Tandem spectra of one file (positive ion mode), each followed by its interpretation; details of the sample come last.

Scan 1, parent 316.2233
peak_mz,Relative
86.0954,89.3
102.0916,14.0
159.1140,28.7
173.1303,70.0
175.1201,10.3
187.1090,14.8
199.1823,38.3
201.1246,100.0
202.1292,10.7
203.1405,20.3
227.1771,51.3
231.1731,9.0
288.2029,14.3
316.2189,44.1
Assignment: Ion formula probably C15H30N3O4+. This scan alone may not settle the call. Confidence 0.71. tR 135 s.
Fragment ions: 86.0954 C5H12N+ | 102.0916 C5H12NO+ | 159.1140 C7H15N2O2+ | 187.1090 C8H15N2O3+ | 199.1823 C11H23N2O+ | 201.1246 C9H17N2O3+ | 203.1405 C9H19N2O3+ | 227.1771 C12H23N2O2+

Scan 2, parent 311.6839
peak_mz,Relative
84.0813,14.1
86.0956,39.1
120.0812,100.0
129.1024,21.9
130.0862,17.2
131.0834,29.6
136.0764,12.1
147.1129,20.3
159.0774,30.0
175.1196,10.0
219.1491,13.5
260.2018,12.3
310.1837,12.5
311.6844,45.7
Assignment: Fragments with one fitting formula: 86.0956 C5H12N+, 84.0813 C5H10N+. Possible markers: 86.0956 (leucine or isoleucine immonium). tR 136 s.

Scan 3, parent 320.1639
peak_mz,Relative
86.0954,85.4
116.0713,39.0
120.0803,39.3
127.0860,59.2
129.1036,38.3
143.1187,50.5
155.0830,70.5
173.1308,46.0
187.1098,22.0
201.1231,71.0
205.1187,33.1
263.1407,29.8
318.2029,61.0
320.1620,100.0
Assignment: Ion formula probably C16H22N3O4+. Confidence 0.63. tR 139 s.
Fragment ions: 86.0954 C5H12N+ | 116.0713 C5H10NO2+ | 120.0803 C8H10N+ | 127.0860 C6H11N2O+ | 129.1036 C6H13N2O+ | 143.1187 C7H15N2O+ | 155.0830 C7H11N2O2+ | 173.1308 C13H17+ | 201.1231 C9H17N2O3+ | 205.1187 C8H17N2O4+ | 263.1407 C14H19N2O3+ | 320.1620 precursor

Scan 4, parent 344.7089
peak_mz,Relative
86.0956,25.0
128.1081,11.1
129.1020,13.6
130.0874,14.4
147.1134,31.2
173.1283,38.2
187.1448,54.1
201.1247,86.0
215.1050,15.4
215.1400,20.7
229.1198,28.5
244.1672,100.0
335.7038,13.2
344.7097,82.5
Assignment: Fragments with one fitting formula: 130.0874 C6H12NO2+, 128.1081 C7H14NO+, 86.0956 C5H12N+. Possible markers: 86.0956 (leucine or isoleucine immonium). tR 140 s.

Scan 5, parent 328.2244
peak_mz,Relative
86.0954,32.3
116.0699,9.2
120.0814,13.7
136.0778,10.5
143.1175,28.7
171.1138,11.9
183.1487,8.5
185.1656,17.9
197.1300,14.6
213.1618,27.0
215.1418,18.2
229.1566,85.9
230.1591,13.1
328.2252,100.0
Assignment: [M+H]+ of C16H29N3O4; a weak lead is Ile-Pro-Val, CCC(C)C(N)C(=O)N1CCCC1C(=O)NC(C(=O)O)C(C)C or something close to it. Confidence 0.51. tR 140 s.
Fragment ions: 86.0954 C5H12N+ | 116.0699 C5H10NO2+ | 120.0814 C8H10N+ | 143.1175 C7H15N2O+ | 171.1138 C8H15N2O2+ | 183.1487 C10H19N2O+ | 185.1656 C10H21N2O+ | 197.1300 C10H17N2O2+ | 215.1418 C15H19O+ | 328.2252 precursor
Possible structures for C16H29N3O4 [M+H]+ (probability): CCC(C)C(NC(=O)C1CCCN1C(=O)C(N)C(C)C)C(=O)O, p=0.24 | Diprotin B, CC(C)CC(NC(=O)C1CCCN1C(=O)C(N)C(C)C)C(=O)O, p=0.17 | Ile-Pro-Val, CCC(C)C(N)C(=O)N1CCCC1C(=O)NC(C(=O)O)C(C)C, p=0.07 | none of these, p=0.52

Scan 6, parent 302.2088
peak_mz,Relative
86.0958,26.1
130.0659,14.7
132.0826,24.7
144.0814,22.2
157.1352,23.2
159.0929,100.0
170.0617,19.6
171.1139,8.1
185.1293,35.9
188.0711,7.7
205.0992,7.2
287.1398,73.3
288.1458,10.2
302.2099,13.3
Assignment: C14H28N3O4+; most likely C14H27N3O4 as [M+H]+. No structure assigned. This scan alone may not settle the call. Confidence 0.92. tR 140 s.
Fragment ions: 86.0958 C5H12N+ | 130.0659 C9H8N+ | 144.0814 C10H10N+ | 159.0929 C10H11N2+ | 171.1139 C8H15N2O2+ | 185.1293 C9H17N2O2+ | 302.2099 precursor
Possible structures for C14H27N3O4 [M+H]+ (probability): Ala-Leu-Val, CC(C)CC(NC(=O)C(C)N)C(=O)NC(C(=O)O)C(C)C, p=0.16 | Ala-Ile-Val, CCC(C)C(NC(=O)C(C)N)C(=O)NC(C(=O)O)C(C)C, p=0.08 | Ala-Val-Leu, CC(C)CC(NC(=O)C(NC(=O)C(C)N)C(C)C)C(=O)O, p=0.03 | none of these, p=0.73

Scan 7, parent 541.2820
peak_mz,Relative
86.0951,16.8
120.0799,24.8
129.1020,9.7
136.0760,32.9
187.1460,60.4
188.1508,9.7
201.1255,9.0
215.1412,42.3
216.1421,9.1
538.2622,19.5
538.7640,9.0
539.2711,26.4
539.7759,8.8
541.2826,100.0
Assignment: Fragments with one fitting formula: 86.0951 C5H12N+. Possible markers: 86.0951 (leucine or isoleucine immonium). tR 141 s.

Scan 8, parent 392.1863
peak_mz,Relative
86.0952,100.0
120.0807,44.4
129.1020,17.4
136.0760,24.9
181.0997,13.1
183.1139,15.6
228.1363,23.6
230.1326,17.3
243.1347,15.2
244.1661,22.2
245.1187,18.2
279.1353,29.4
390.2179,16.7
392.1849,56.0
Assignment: Losses from the precursor: C6H10O5 to 230.1326. Fragments with one fitting formula: 120.0807 C8H10N+, 86.0952 C5H12N+. Possible markers: 120.0807 (phenylalanine immonium), 86.0952 (leucine or isoleucine immonium). Tentative formulas, best first: C16H30N3O6S+ (92% of fragment height). tR 142 s.

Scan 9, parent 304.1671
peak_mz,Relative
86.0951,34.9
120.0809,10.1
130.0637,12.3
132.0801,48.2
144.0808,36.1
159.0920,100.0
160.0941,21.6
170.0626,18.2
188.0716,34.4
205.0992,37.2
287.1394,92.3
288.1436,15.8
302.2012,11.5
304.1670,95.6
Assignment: [M+H]+ of C16H21N3O3; a weak lead is tryptophylvaline, CC(C)C(NC(=O)C(N)Cc1c[nH]c2ccccc12)C(=O)O or something close to it. Class: Carboxylic acids and derivatives. Confidence 0.55. tR 143 s.
Fragment ions: 86.0951 C5H12N+ | 120.0809 C8H10N+ | 130.0637 C9H8N+ | 132.0801 C9H10N+ | 144.0808 C10H10N+ | 159.0920 C10H11N2+ | 188.0716 C11H10NO2+ | 287.1394 C16H19N2O3+ | 304.1670 precursor
Possible structures for C16H21N3O3 [M+H]+ (probability): tryptophylvaline, CC(C)C(NC(=O)C(N)Cc1c[nH]c2ccccc12)C(=O)O, p=0.55 | Val-trp, CC(C)C(N)C(=O)NC(Cc1c[nH]c2ccccc12)C(=O)O, p=0.11 | none of these, p=0.34

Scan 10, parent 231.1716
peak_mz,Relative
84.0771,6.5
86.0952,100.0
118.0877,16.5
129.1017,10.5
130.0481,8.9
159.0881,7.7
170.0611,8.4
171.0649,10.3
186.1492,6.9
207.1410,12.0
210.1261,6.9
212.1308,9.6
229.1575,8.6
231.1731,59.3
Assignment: Fragments with one fitting formula: 118.0877 C5H12NO2+. Tentative formulas, best first: C11H23N2O3+ (43% of fragment height). tR 143 s.

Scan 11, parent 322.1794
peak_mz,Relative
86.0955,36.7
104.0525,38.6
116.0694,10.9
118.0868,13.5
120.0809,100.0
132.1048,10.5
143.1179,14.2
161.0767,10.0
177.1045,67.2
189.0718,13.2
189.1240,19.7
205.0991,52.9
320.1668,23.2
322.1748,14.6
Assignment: Ion formula probably C16H24N3O4+. This scan alone may not settle the call. tR 144 s.

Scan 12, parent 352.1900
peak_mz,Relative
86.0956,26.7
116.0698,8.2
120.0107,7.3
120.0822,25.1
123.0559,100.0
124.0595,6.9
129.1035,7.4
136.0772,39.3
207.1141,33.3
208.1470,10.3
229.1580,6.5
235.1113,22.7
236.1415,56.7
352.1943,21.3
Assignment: Ion formula probably C17H26N3O5+. Confidence 0.59. tR 145 s.
Fragment ions: 86.0956 C5H12N+ | 116.0698 C5H10NO2+ | 120.0822 C8H10N+ | 123.0559 C6H7N2O+ | 129.1035 C6H13N2O+ | 207.1141 C11H15N2O2+ | 229.1580 C16H21O+

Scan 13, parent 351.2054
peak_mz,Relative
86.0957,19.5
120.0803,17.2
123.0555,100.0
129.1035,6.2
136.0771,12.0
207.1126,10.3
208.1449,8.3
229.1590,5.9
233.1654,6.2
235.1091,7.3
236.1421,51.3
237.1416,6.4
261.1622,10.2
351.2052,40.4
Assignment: Ion formula probably C17H27N4O4+. Confidence 0.54. tR 146 s.
Fragment ions: 86.0957 C5H12N+ | 120.0803 C8H10N+ | 123.0555 C6H7N2O+ | 129.1035 C6H13N2O+ | 136.0771 C8H10NO+ | 207.1126 C11H15N2O2+ | 208.1449 C11H18N3O+ | 233.1654 C14H21N2O+ | 235.1091 C12H15N2O3+ | 351.2052 precursor

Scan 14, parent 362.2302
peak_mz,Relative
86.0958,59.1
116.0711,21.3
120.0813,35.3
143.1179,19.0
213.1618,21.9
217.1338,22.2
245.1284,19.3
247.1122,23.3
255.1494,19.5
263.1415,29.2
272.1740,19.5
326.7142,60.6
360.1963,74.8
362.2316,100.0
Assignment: Fragments with one fitting formula: 120.0813 C8H10N+, 116.0711 C5H10NO2+, 86.0958 C5H12N+. Possible markers: 120.0813 (phenylalanine immonium), 86.0958 (leucine or isoleucine immonium). tR 146 s.

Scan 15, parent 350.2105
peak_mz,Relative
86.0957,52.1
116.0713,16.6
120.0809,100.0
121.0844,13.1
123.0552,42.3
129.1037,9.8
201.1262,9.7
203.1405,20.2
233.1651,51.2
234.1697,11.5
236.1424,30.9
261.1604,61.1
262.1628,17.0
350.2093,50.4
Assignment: [M+H]+ of C18H27N3O4; a weak lead is Leu-Ala-Phe, CC(C)CC(N)C(=O)NC(C)C(=O)NC(Cc1ccccc1)C(=O)O or something close to it. Class: Polypeptides. Confidence 0.51. tR 148 s.
Fragment ions: 86.0957 C5H12N+ | 116.0713 C5H10NO2+ | 120.0809 C8H10N+ | 123.0552 C6H7N2O+ | 129.1037 C6H13N2O+ | 201.1262 C14H17O+ | 203.1405 C9H19N2O3+ | 233.1651 C14H21N2O+ | 236.1424 C17H18N+ | 261.1604 C15H21N2O2+ | 350.2093 precursor

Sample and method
Sample origin: Mus musculus
Acquired on: maXis
Run details: antibiotics: none; health: obese no IgA; material: feces; treatment: high-fat diet; genotype: Iga knockout; strain: C57Bl/6; extract: ethanol-water (9:1); method: reverse phase C18, ESI positive, maXis Impact HD; time: 11 months
Title: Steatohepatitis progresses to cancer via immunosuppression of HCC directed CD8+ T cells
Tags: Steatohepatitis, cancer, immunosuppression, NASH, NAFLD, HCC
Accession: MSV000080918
